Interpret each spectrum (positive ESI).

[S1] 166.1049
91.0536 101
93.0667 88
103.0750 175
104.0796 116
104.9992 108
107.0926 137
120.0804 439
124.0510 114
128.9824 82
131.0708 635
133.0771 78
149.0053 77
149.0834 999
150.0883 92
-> No formula scored well. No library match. RT = 0.8 min

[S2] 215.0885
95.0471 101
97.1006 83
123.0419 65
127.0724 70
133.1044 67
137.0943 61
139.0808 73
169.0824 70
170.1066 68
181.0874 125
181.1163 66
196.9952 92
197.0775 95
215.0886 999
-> Neutral losses: H2O to 197.0775, CH2O2 to 169.0824. No formula scored well. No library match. RT = 1.4 min

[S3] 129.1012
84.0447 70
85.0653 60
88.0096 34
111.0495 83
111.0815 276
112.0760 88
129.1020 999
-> Fragments with one fitting formula: 85.0653 C5H9O+, 84.0447 C4H6NO+. Commonly read as 84.0447 (glutamate or glutamine fragment), though other structures fit. No formula scored well. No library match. RT = 1.5 min

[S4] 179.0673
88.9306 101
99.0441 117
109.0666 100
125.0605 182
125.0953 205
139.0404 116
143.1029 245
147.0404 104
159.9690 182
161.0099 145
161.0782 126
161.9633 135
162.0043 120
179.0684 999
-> Neutral losses: CH4O to 147.0404. Fragments with one fitting formula: 125.0605 C7H9O2+. No formula scored well. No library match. RT = 1.6 min

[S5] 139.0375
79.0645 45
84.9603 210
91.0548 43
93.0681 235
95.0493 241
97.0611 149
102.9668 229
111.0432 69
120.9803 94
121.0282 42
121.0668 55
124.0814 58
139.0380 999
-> Neutral losses: CO to 111.0432. No formula scored well. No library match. RT = 1.6 min

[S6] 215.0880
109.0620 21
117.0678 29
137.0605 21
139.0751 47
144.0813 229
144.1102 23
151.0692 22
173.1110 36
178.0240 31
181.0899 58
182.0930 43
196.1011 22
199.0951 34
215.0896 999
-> No formula scored well. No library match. RT = 1.8 min

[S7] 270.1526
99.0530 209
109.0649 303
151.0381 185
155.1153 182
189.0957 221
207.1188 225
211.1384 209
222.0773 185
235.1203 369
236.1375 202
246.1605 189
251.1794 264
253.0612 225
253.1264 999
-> Neutral losses: NH3 to 253.1264. No formula scored well. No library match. RT = 1.9 min

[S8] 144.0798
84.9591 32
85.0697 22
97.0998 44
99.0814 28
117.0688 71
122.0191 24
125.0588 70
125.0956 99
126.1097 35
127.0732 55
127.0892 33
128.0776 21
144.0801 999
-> Neutral losses: HCN to 117.0688. Fragments with one fitting formula: 99.0814 C6H11O+. No formula scored well. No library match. RT = 2.0 min

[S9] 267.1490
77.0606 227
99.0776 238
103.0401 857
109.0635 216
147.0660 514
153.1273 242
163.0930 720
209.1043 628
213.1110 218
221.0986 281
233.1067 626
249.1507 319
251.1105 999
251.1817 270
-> Fragments with one fitting formula: 77.0606 C3H9O2+. No formula scored well. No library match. RT = 2.0 min

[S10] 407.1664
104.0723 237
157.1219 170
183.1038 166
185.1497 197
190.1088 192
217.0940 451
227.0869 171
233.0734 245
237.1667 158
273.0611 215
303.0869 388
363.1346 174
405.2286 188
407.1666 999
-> No formula scored well. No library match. RT = 2.0 min

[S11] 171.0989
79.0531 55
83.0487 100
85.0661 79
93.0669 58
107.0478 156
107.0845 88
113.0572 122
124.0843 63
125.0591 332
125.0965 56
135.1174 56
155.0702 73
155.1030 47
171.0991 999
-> No formula scored well. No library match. RT = 2.1 min

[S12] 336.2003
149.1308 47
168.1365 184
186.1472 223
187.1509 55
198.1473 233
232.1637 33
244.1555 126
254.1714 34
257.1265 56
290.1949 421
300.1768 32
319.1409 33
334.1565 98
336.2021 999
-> Neutral losses: CH2O2 to 290.1949. Tentative formulas, best first: C19H30NO2S+ (score 0.10, explains 57%). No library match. RT = 2.4 min

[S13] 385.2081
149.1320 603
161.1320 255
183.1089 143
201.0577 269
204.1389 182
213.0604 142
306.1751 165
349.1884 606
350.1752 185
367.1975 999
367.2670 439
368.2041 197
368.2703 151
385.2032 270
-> Neutral losses: H2O to 367.1975, 2 H2O to 349.1884. Fragments with one fitting formula: 161.1320 C12H17+, 149.1320 C11H17+. Tentative formulas, best first: C17H29N4O6+ (score 0.18, explains 69%). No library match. RT = 2.4 min

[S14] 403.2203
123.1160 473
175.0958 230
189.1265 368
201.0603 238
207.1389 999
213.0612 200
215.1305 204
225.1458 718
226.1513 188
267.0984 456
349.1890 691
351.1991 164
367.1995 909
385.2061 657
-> Neutral losses: 2 H2O to 367.1995, 3 H2O to 349.1890. Tentative formulas, best first: C20H32N2NaO5+ (score 0.26, explains 86%). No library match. RT = 2.4 min

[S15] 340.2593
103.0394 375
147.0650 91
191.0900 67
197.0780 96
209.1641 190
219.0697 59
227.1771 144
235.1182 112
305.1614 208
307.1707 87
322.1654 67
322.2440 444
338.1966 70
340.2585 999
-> Fragments with one fitting formula: 103.0394 C4H7O3+. No formula scored well. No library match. RT = 2.6 min

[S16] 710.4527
89.0609 54
103.0748 111 C5H11O2+
133.0854 94 C6H13O3+
147.1005 52 C7H15O3+
177.1113 38 C8H17O4+
181.0490 29 C9H9O4+
301.1132 26 C10H21O10+
351.2146 31 C20H31O5+
367.2076 90 C27H27O+
407.2051 43
693.4208 75 C31H65O16+ loss of NH3
708.3798 32
708.4490 34
710.4529 999 C31H68NO16+ (precursor)
-> Tentatively COCCOCCOCCOCCOCCOCCOCCOCCOCCOCCOCCOCCOCCOCCOCCO (C31H64O16, [M+NH4]+). RT = 3.5 min.
Chance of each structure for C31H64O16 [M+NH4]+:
  COCCOCCOCCOCCOCCOCCOCCOCCOCCOCCOCCOCCOCCOCCOCCO (0.68)
  something else (0.32)

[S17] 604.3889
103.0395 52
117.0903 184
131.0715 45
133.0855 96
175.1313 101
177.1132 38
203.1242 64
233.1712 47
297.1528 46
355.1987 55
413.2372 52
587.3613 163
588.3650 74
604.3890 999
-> Neutral losses: NH3 to 587.3613. Fragments with one fitting formula: 103.0395 C4H7O3+. No formula scored well. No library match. RT = 4.0 min

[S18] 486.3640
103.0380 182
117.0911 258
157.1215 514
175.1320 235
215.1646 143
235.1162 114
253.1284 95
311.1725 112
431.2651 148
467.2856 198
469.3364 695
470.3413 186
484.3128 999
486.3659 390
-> Neutral losses: NH3 to 469.3364. Fragments with one fitting formula: 103.0380 C4H7O3+. No formula scored well. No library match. RT = 4.3 min

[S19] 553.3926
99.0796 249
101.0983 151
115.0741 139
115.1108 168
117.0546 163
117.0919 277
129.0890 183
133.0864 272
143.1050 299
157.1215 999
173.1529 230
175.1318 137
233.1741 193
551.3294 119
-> Fragments with one fitting formula: 133.0864 C6H13O3+, 117.0919 C6H13O2+, 117.0546 C5H9O3+. Commonly read as 133.0864 (polyethylene glycol unit), though other structures fit. No formula scored well. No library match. RT = 5.5 min

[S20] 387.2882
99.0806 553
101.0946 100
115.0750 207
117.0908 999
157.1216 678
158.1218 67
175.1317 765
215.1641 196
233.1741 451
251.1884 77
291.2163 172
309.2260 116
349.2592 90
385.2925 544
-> Tentative formulas, best first: C25H39O3+ (score 0.71, explains 53%). Under C25H39O3+: fragments: 215.1641 C12H23O3+, 175.1317 C9H19O3+, 157.1216 C9H17O2+, 117.0908 C6H13O2+, 115.0750 C6H11O2+, 99.0806 C6H11O+. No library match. RT = 7.0 min

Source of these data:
Source given for the study: Homo sapiens
Mass spectrometer: maXis
Preparation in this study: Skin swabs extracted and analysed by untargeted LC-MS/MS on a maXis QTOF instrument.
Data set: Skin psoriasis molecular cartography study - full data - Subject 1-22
Tags: Skin, Psoriasis
